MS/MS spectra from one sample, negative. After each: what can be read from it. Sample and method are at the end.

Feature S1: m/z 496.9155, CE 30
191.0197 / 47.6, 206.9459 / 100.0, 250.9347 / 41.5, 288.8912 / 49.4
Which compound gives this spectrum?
Likely inorganic or metal-containing ion. This scan alone may not settle the call. Confidence 0.78. Retention 0.7 min.

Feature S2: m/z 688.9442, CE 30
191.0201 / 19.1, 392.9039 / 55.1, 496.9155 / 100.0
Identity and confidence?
Likely inorganic or metal-containing ion. Confidence 0.80. Retention 0.7 min.

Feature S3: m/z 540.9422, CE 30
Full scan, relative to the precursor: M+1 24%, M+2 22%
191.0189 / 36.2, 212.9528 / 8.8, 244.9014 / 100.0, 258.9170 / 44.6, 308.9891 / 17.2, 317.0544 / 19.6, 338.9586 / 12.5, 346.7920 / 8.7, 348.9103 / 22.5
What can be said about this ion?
Likely inorganic or metal-containing ion. Confidence 0.80. Retention 0.7 min.

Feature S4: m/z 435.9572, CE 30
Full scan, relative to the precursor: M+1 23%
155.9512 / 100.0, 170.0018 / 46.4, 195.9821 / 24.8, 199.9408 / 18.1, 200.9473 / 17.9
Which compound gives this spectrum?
Likely inorganic or metal-containing ion. Confidence 0.80. Retention 0.7 min.

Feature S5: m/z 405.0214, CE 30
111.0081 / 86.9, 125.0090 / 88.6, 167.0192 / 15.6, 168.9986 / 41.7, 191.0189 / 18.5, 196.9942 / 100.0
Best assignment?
Low-mass fragments fit 111.0081 C5H3O3-. Ranked ion formulas (unconfirmed): C16H9N2O11- 0.39; C7H19O15P2- 0.37. Retention 0.7 min.

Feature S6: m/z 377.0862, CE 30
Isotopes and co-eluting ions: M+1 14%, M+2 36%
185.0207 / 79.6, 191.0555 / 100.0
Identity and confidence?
Ion formula probably C11H22O12P-. This scan alone may not settle the call. Confidence 0.70. Retention 0.8 min.
Fragment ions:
- 191.0555 C7H11O6-

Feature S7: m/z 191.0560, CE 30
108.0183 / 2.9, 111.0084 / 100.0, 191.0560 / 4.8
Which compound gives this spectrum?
[M-H]- of C7H12O6; best candidate, uncertain: Quinic acid, O=C(O)C1(O)CC(O)C(O)C(O)C1. Confidence 0.56. The spectrum may be mixed. Retention 0.8 min.
Fragment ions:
- 191.0560 C7H11O6- (precursor)
- 111.0084 C5H3O3- (C2H8O3 lost)
Possible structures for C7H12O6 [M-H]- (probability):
- Quinic acid, O=C(O)C1(O)CC(O)C(O)C(O)C1 0.56
- none of these 0.44

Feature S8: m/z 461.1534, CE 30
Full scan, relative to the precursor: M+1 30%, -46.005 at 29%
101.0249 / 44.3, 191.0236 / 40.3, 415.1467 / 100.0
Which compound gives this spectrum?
Ion formula probably C16H29O15-. This scan alone may not settle the call. Confidence 0.80. Retention 0.8 min.
Fragment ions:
- 415.1467 C15H27O13- (CH2O2 lost)
- 101.0249 C4H5O3-

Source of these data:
Species: Ipomoea batatas
Acquired on: Shimadzu LCMS-9030
Run details: material: leaves; extract: 80% methanol; method: reversed-phase C18, negative mode, Shimadzu LCMS-9030 qTOF; strain: Bellevue; number: 4; sample source: leaves Biological Replication
Project: Metabolomic profiles of sweet potato (Ipomoea batatas) cultivars: Insights into biochemical differences
